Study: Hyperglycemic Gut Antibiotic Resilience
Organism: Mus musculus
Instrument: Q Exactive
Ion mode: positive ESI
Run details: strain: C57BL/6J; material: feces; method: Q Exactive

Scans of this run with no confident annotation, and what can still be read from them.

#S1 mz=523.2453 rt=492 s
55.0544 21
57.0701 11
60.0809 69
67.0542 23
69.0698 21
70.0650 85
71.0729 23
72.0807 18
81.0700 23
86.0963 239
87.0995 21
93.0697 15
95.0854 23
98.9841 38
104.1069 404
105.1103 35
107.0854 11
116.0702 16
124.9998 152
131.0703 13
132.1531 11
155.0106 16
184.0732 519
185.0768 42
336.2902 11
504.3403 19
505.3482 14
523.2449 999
Low-mass fragments fit 104.1069 C5H14NO+, 86.0963 C5H12N+, 70.0650 C4H8N+, 60.0809 C3H10N+. Often a marker: 104.1069 (choline), 70.0650 (proline immonium); isomers are possible.

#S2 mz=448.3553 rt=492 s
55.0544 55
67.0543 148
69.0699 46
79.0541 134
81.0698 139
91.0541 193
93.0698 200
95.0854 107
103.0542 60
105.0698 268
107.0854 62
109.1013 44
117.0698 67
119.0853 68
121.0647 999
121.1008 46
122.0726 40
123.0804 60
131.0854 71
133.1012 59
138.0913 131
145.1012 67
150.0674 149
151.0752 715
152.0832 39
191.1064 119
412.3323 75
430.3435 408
Neutral losses: H2O to 430.3435. Low-mass fragments fit 145.1012 C11H13+, 138.0913 C8H12NO+, 133.1012 C10H13+, 131.0854 C10H11+, 123.0804 C8H11O+, 121.0647 C8H9O+, 119.0853 C9H11+, 117.0698 C9H9+, 107.0854 C8H11+, 105.0698 C8H9+, 103.0542 C8H7+, 95.0854 C7H11+, 93.0698 C7H9+, 91.0541 C7H7+, 81.0698 C6H9+, 79.0541 C6H7+, 67.0543 C5H7+, 55.0544 C4H7+. Often a marker: 91.0541 (benzyl or tropylium); isomers are possible. Candidate ion formulas, none certain: C24H51NO4P+, score 0.41.

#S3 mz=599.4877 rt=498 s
55.0544 288 C4H7+
67.0542 703 C5H7+
69.0698 392 C5H9+
79.0541 234 C6H7+
81.0698 891 C6H9+
83.0854 290 C6H11+
91.0542 133 C7H7+
93.0698 261 C7H9+
95.0854 910 C7H11+
97.1010 183 C7H13+
105.0697 149 C8H9+
107.0853 227 C8H11+
109.1011 456 C8H13+
119.0854 154 C9H11+
121.1010 275 C9H13+
123.1166 194 C9H15+
133.1010 147 C10H13+
135.1167 248 C10H15+
137.1324 114 C10H17+
147.1167 143 C11H15+
161.1325 155 C12H17+
217.1942 180 C16H25+
235.2054 187 C16H27O+
253.2155 122 C16H29O2+
261.2211 234 C18H29O+
279.2313 999 C18H31O2+
285.2421 185 C17H33O3+
297.2418 575 C18H33O3+
Best ion formula, uncertain: C35H67O7+.

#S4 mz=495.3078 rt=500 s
55.0544 57 C4H7+
57.0337 89 C3H5O+
57.0700 84 C4H9+
67.0542 87 C5H7+
69.0698 79 C5H9+
71.0856 61 C5H11+
79.0541 26
81.0697 133 C6H9+
83.0854 52 C6H11+
85.1012 40
93.0697 26
95.0854 128 C7H11+
97.1011 49 C7H13+
98.9840 999 H4O4P+
109.1010 65 C8H13+
123.1165 31
155.0101 847 C3H8O5P+
173.0207 217 C3H10O6P+
229.0468 152 C6H14O7P+
247.0572 27
340.2926 20
341.3038 149 C21H41O3+ (loss of C3H7O5P)
477.2953 30
Ion C24H48O8P+, likely [M+H]+ of C24H47O8P; structure open.

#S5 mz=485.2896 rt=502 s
55.0544 21
57.0337 21
57.0701 74 C4H9+
67.0541 20
71.0855 32
81.0697 29
85.0646 22
85.1010 22
88.0391 28
91.0541 377 C7H7+ benzyl/tropylium
95.0856 29
98.9840 43
104.0619 21
105.0698 92 C8H9+
133.1010 999 C10H13+
147.0802 30
149.0959 38
155.0099 26
171.1014 28
300.2609 22
313.2731 165
[M+H]+ of C29H40O6, probably CCCc1ccc(C2OC(C(O)CO)C3OC(c4ccc(CCC)cc4)OC(CCC)C3O2)cc1. Likely class: Benzene and substituted derivatives.
Chance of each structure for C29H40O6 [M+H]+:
- 0.85 CCCc1ccc(C2OC(C(O)CO)C3OC(c4ccc(CCC)cc4)OC(CCC)C3O2)cc1
- 0.15 not listed

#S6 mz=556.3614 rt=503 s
55.0545 113 C4H7+
57.0336 54 C3H5O+
57.0700 81 C4H9+
67.0542 111 C5H7+
69.0699 179 C5H9+
70.0650 92
71.0492 48 C4H7O+
71.0855 47 C5H11+
72.0807 71
79.0540 59 C6H7+
81.0698 145 C6H9+
83.0855 132 C6H11+
84.0807 70
86.0961 44
93.0698 48 C7H9+
95.0855 137 C7H11+
97.1011 69 C7H13+
98.9839 166 H4O4P+
107.0852 45 C8H11+
109.1011 87 C8H13+
121.1009 64 C9H13+
135.1167 33
142.0264 32
145.0859 117 C7H13O3+
155.0101 99 C3H8O5P+
318.0051 25
339.2886 999 C21H39O3+
475.2817 120 C24H44O7P+ (loss of C2H11NO2)
Probably LPG 20:1, C26H51O9P, as [M+NH4]+.

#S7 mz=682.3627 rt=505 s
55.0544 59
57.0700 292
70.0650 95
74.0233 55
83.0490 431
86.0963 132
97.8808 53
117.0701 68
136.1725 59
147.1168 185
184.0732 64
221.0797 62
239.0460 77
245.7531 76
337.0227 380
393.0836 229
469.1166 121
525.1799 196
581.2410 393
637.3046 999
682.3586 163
Neutral losses: C2H7N to 637.3046. Low-mass fragments fit 147.1168 C11H15+, 117.0701 C9H9+, 86.0963 C5H12N+, 83.0490 C5H7O+, 74.0233 C2H4NO2+, 70.0650 C4H8N+, 57.0700 C4H9+, 55.0544 C4H7+. Candidate ion formulas, none certain: C35H56NO10S+, score 0.25.

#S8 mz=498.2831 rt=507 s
55.0544 84 C4H7+
57.0337 151 C3H5O+
57.0701 370 C4H9+
60.0444 100 C2H6NO+
67.0542 83 C5H7+
69.0698 117 C5H9+
70.0652 255 C4H8N+
71.0687 36
71.0854 209 C5H11+
81.0699 144 C6H9+
83.0855 64 C6H11+
85.1010 125 C6H13+
86.0964 60 C5H12N+
88.0393 712 C3H6NO2+
95.0854 175 C7H11+
97.1009 110 C7H13+
98.9841 762 H4O4P+
106.0497 310 C3H8NO3+
109.1008 86 C8H13+
123.1169 67 C9H15+
155.0102 499 C3H8O5P+
156.0137 52
173.0207 146 C3H10O6P+
229.0467 54 C6H14O7P+
313.2733 999 C19H37O3+ (loss of C3H8NO6P)
326.2699 86 C19H36NO3+ (loss of C3H9O6P)
370.4558 48
393.2389 210 C19H38O6P+ (loss of C3H7NO3)
Tentatively the lipid LPS 16:0 (C22H44NO9P, [M+H]+).

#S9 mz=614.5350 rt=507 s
55.0543 304 C4H7+
57.0700 130 C4H9+
67.0541 251 C5H7+
69.0699 446 C5H9+
81.0698 421 C6H9+
83.0854 397 C6H11+
86.0964 121
93.0699 159 C7H9+
95.0854 331 C7H11+
97.1012 511 C7H13+
107.0854 171 C8H11+
109.1011 251 C8H13+
111.1166 239 C8H15+
119.0852 183 C9H11+
121.1011 231 C9H13+
133.1012 153 C10H13+
135.1165 224 C10H15+
147.1164 153 C11H15+
161.1320 120 C12H17+
165.1273 125 C11H17O+
217.1948 224 C16H25+
235.2051 512 C16H27O+
245.2259 227 C18H29+
253.2155 999 C16H29O2+
263.2362 483 C18H31O+
271.2261 508 C16H31O3+
281.2474 926 C18H33O2+
299.2577 221 C18H35O3+
Best ion formula, uncertain: C36H72NO6+.

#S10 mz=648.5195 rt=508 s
55.0544 188 C4H7+
67.0543 588 C5H7+
69.0697 199 C5H9+
79.0541 190 C6H7+
81.0697 999 C6H9+
83.0853 203 C6H11+
85.0647 252 C5H9O+
91.0540 165 C7H7+
93.0697 258 C7H9+
95.0854 703 C7H11+
97.1011 190 C7H13+
105.0699 324 C8H9+
109.1012 487 C8H13+
119.0854 182 C9H11+
121.1011 241 C9H13+
123.1169 259 C9H15+
131.0854 229 C10H11+
133.1012 198 C10H13+
135.1165 249 C10H15+
145.1012 200 C11H13+
147.1166 190 C11H15+
149.1322 167 C11H17+
161.1322 190 C12H17+
261.2201 207 C18H29O+
279.2314 898 C18H31O2+
281.2260 466 C21H29+
297.2425 634 C18H33O3+
299.2361 695 C21H31O+
Ion C39H70NO6+, likely [M+NH4]+ of C39H66O6; structure open.

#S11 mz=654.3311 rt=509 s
55.0545 22
57.0701 315 C4H9+
65.0386 20
70.0650 31
83.0490 296 C5H7O+
86.0963 51
91.0541 72 C7H7+
105.0698 32
119.0854 34
133.1006 23
141.0700 47 C11H9+
147.1167 274 C11H15+
151.0155 34
159.0799 21
163.0154 25
169.0759 33
175.0153 54 C6H8O4P+
227.0463 39
239.0471 64 C11H12O4P+
295.1080 21
337.0228 405 C11H15O8P2+
393.0849 220 C15H23O8P2+
469.1174 107 C21H27O8P2+ (loss of C12H27N)
525.1788 186 C25H35O8P2+ (loss of C8H19N)
581.1487 21
581.2418 522 C29H43O8P2+ (loss of C4H11N)
637.3038 999 C33H51O8P2+ (loss of NH3)
[M+NH4]+ of C33H50O8P2; best candidate, uncertain: CC(C)(C)c1ccc(OP2(=O)OCC3(CO2)COP(=O)(Oc2ccc(C(C)(C)C)cc2C(C)(C)C)OC3)c(C(C)(C)C)c1.
Chance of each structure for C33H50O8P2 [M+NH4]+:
- 0.51 CC(C)(C)c1ccc(OP2(=O)OCC3(CO2)COP(=O)(Oc2ccc(C(C)(C)C)cc2C(C)(C)C)OC3)c(C(C)(C)C)c1
- 0.49 not listed

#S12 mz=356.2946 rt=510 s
55.0544 159 C4H7+
67.0543 368 C5H7+
69.0699 59 C5H9+
72.0443 999 C3H6NO+
72.0807 376 C4H10N+
79.0541 382 C6H7+
81.0698 297 C6H9+
91.0541 445 C7H7+
93.0698 311 C7H9+
95.0855 212 C7H11+
98.0600 124 C5H8NO+
100.0757 89 C5H10NO+
105.0698 397 C8H9+
107.0855 165 C8H11+
109.1012 75 C8H13+
114.0913 163 C6H12NO+
117.0701 141 C9H9+
119.0854 160 C9H11+
121.1011 84 C9H13+
128.1071 51 C7H14NO+
129.0700 67 C10H9+
131.0855 236 C10H11+
133.1008 147 C10H13+
143.0852 51 C11H11+
145.1010 197 C11H13+
147.1171 70 C11H15+
159.1166 109 C12H15+ (loss of C12H23NO)
356.2944 550 precursor
Tentatively the lipid FA 22:6 amide of dimethylamine (C24H37NO, [M+H]+).

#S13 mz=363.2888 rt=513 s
55.0544 42 C4H7+
57.0700 31 C4H9+
67.0543 54 C5H7+
69.0699 70 C5H9+
71.0854 20 C5H11+
79.0541 37 C6H7+
81.0698 102 C6H9+
83.0853 30 C6H11+
91.0540 22 C7H7+
93.0698 45 C7H9+
95.0854 103 C7H11+
105.0696 21 C8H9+
107.0856 42 C8H11+
109.0645 114 C7H9O+
109.1009 40 C8H13+
119.0854 42 C9H11+
121.1011 33 C9H13+
123.0803 399 C8H11O+
123.1164 20 C9H15+
133.1008 30 C10H13+
135.0806 42 C9H11O+
135.1169 21 C10H15+
137.0959 29 C9H13O+
151.1112 23 C10H15O+
179.1428 486 C12H19O+ (loss of C11H20O2)
307.2267 48 C19H31O3+ (loss of C4H8)
331.2617 30 C22H35O2+ (loss of CH4O)
363.2884 999 precursor
[M+H]+ of C23H38O3; a weak lead is methyl 11-(3,4-dimethyl-5-pentylfuran-2-yl)undec-10-enoate, CCCCCc1oc(C=CCCCCCCCCC(=O)OC)c(C)c1C or something close to it. Likely class: Fatty Acyls.
Chance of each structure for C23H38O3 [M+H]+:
- 0.57 methyl 11-(3,4-dimethyl-5-pentylfuran-2-yl)undec-10-enoate, CCCCCc1oc(C=CCCCCCCCCC(=O)OC)c(C)c1C
- 0.43 not listed

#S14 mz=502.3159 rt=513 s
55.0544 40
57.0337 47 C3H5O+
57.0700 121 C4H9+
67.0542 32
69.0335 57 C4H5O+
69.0698 69 C5H9+
71.0491 26
73.0283 27
79.0542 65 C6H7+
81.0697 76 C6H9+
83.0853 28
85.0283 58 C4H5O2+
85.0647 119 C5H9O+
91.0541 217 C7H7+ benzyl/tropylium
93.0697 43 C7H9+
105.0698 43 C8H9+
107.0853 28
109.0647 40
111.0804 95 C7H11O+
125.0958 36
127.0751 61 C7H11O2+
133.1011 999 C10H13+
147.0799 42 C10H11O+
149.0960 299 C10H13O+
153.0908 85 C9H13O2+
171.1014 164 C9H15O3+
189.1121 139 C9H17O4+
337.2007 29
[M+NH4]+ of C29H40O6, probably CCCc1ccc(C2OC(C(O)CO)C3OC(c4ccc(CCC)cc4)OC(CCC)C3O2)cc1.
Chance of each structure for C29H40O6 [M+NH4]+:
- 0.80 CCCc1ccc(C2OC(C(O)CO)C3OC(c4ccc(CCC)cc4)OC(CCC)C3O2)cc1
- 0.20 not listed

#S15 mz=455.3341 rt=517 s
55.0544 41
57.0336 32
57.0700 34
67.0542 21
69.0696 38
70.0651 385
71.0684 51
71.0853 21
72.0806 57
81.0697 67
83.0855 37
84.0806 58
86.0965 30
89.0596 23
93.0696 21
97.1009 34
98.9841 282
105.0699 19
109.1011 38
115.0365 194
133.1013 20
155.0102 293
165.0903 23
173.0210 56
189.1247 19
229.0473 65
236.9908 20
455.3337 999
Low-mass fragments fit 133.1013 C10H13+, 109.1011 C8H13+, 105.0699 C8H9+, 97.1009 C7H13+, 93.0696 C7H9+, 89.0596 C4H9O2+, 86.0965 C5H12N+, 84.0806 C5H10N+, 83.0855 C6H11+, 81.0697 C6H9+, 72.0806 C4H10N+, 71.0853 C5H11+, 70.0651 C4H8N+, 69.0696 C5H9+, 67.0542 C5H7+, 57.0700 C4H9+, 57.0336 C3H5O+, 55.0544 C4H7+. Often a marker: 84.0806 (lysine or pipecolate immonium), 70.0651 (proline immonium); isomers are possible.

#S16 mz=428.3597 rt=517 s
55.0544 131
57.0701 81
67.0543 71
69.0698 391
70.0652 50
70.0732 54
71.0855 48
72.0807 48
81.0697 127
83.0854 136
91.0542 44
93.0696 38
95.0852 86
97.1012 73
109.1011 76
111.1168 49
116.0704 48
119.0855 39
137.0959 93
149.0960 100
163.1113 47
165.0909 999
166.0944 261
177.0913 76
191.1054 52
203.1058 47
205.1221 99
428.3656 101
Best ion formula, uncertain: C29H47O2+. What was isolated is the M+1 isotope of that ion.

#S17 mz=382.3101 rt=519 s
55.0544 261 C4H7+
57.0700 58 C4H9+
67.0543 218 C5H7+
69.0698 92 C5H9+
70.0651 201 C4H8N+
72.0807 999 C4H10N+
74.0963 87 C4H12N+
79.0541 174 C6H7+
81.0699 170 C6H9+
83.0854 49 C6H11+
91.0541 185 C7H7+
93.0697 165 C7H9+
95.0490 37
95.0854 94 C7H11+
98.0599 476 C5H8NO+
100.0755 73 C5H10NO+
105.0698 275 C8H9+
107.0855 59 C8H11+
117.0698 38
119.0854 59 C9H11+
122.0968 69 C8H12N+
131.0853 99 C10H11+
133.1009 41 C10H13+
135.1168 48 C10H15+
140.1072 56 C8H14NO+
145.1016 88 C11H13+
154.1223 47 C9H16NO+
382.3092 316 precursor
Tentatively the lipid FA 22:6 amide of pyrrolidine (C26H39NO, [M+H]+).

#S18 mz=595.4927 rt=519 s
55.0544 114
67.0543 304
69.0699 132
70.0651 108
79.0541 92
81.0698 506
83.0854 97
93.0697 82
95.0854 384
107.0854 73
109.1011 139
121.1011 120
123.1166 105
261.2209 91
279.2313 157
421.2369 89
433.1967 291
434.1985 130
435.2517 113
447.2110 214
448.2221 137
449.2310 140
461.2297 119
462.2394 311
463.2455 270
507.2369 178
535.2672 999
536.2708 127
Low-mass fragments fit 123.1166 C9H15+, 121.1011 C9H13+, 109.1011 C8H13+, 107.0854 C8H11+, 95.0854 C7H11+, 93.0697 C7H9+, 83.0854 C6H11+, 81.0698 C6H9+, 79.0541 C6H7+, 70.0651 C4H8N+, 69.0699 C5H9+, 67.0543 C5H7+, 55.0544 C4H7+.

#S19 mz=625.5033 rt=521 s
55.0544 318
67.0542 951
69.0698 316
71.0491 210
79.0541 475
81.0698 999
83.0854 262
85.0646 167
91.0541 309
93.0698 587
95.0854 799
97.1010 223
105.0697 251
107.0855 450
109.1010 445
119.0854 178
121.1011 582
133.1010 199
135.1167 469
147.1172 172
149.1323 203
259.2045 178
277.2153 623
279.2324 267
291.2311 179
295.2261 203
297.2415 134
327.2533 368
Low-mass fragments fit 149.1323 C11H17+, 147.1172 C11H15+, 135.1167 C10H15+, 133.1010 C10H13+, 121.1011 C9H13+, 119.0854 C9H11+, 109.1010 C8H13+, 107.0855 C8H11+, 105.0697 C8H9+, 97.1010 C7H13+, 95.0854 C7H11+, 93.0698 C7H9+, 91.0541 C7H7+, 85.0646 C5H9O+, 83.0854 C6H11+, 81.0698 C6H9+, 79.0541 C6H7+, 71.0491 C4H7O+, 69.0698 C5H9+, 67.0542 C5H7+, 55.0544 C4H7+. Often a marker: 91.0541 (benzyl or tropylium); isomers are possible.
